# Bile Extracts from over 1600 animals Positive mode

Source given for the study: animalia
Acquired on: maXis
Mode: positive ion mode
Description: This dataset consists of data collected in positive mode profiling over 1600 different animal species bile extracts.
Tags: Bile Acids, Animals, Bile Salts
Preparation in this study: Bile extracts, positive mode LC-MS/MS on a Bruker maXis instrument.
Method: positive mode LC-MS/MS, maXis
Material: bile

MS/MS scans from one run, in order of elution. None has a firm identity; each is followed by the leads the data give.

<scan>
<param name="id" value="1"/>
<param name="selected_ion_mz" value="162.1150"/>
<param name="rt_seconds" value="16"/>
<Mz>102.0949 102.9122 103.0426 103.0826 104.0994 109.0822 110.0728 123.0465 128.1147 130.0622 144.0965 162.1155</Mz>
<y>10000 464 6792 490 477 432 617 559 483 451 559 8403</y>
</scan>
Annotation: Precursor loses C3H9N to 103.0426, C2H4O2 to 102.0949. Formula: undetermined. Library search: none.

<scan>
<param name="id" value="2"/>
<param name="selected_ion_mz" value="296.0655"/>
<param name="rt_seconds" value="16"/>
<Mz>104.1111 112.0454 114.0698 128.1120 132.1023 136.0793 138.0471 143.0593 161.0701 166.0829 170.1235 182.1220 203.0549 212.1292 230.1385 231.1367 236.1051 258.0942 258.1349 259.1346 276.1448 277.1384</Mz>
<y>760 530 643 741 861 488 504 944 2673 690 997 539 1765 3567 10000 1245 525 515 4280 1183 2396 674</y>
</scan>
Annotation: Best ion formula, uncertain: C8H20KNO6P+. A better scan would help confirm this. Some main peaks are unassigned, so the spectrum may be mixed.

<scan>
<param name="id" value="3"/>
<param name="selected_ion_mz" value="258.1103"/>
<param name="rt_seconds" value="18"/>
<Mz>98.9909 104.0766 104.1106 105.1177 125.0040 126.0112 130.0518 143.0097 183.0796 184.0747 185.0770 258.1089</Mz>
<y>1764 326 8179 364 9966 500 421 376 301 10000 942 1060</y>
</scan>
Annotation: Ion formula C8H21NO6P+; adduct and structure open. A better scan would help confirm this. Some main peaks are unassigned, so the spectrum may be mixed.

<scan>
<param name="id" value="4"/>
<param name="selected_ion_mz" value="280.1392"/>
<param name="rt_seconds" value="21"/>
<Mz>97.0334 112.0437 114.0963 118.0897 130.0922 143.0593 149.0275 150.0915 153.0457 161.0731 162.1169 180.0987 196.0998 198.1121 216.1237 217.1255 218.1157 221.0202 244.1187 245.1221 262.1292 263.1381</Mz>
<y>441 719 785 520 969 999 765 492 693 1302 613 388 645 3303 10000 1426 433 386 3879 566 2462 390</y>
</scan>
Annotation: Ion C11H22NO7+, likely [M+H]+ of C11H21NO7; structure open. A better scan would help confirm this.
Ranked candidates for C11H21NO7 [M+H]+: CC(C)C(NCC(=O)C(O)C(O)C(O)CO)C(=O)O, p=0.30; N-(1-Deoxy-1-fructosyl)valine, CC(C)C(NCC1(O)OC(CO)C(O)C1O)C(=O)O, p=0.09; N-(1-deoxy-fructopyranos-1-yl)-valine betaine, CC(C)C(NCC1(O)OCC(O)C(O)C1O)C(=O)O, p=0.07; something else, p=0.54
Fragment ions: 150.0915: C9H12NO+; 198.1121: C10H16NO3+ loss of CH6O4; 216.1237: C10H18NO4+ loss of CH2O2 + H2O; 244.1187: C11H18NO5+ loss of 2 H2O; 262.1292: C11H20NO6+ loss of H2O

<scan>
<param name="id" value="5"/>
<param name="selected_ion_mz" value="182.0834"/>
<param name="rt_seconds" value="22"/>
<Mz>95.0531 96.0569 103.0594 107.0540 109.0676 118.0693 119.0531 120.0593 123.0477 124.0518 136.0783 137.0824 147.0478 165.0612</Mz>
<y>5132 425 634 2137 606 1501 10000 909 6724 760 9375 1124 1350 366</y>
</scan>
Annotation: Precursor loses CH2O2 to 136.0783. Formula candidates: C6H16NO3S+ (score 0.60, explains 54%). If right, neutral C6H15NO3S, [M+H]+. Assuming C6H16NO3S+: main product ions: 147.0478 C6H11O2S+, 136.0783 C5H14NOS+, 123.0477 C4H11O2S+, 119.0531 C5H11OS+, 118.0693 C5H12NS+. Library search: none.

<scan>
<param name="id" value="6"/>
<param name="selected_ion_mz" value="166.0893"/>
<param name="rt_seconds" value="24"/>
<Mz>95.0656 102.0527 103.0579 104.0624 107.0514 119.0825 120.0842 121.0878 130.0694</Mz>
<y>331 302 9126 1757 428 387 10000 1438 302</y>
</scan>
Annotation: Precursor loses CH2O2 to 120.0842. Formula candidates: C6H16NO2S+ (score 0.69, explains 50%). If right, neutral C6H15NO2S, [M+H]+. Assuming C6H16NO2S+: peaks explained: 120.0842 C5H14NS+, 107.0514 C4H11OS+, 103.0579 C5H11S+. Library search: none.

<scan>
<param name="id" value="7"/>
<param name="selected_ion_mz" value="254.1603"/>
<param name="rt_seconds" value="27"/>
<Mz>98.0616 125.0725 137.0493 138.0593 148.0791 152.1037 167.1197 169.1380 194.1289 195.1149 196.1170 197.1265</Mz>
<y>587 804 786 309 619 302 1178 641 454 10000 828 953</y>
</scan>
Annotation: Best ion formula, uncertain: C11H20N5O2+. A better scan would help confirm this. Some main peaks are unassigned, so the spectrum may be mixed.

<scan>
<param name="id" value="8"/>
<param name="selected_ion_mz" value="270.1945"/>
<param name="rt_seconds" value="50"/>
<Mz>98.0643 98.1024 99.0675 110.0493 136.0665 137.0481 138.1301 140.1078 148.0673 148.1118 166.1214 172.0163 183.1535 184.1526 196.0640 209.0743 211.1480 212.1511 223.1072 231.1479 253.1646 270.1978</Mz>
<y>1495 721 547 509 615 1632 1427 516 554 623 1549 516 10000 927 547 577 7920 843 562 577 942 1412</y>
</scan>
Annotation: Fragments with one fitting formula: 148.1118 C10H14N+. Formula: undetermined. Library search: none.
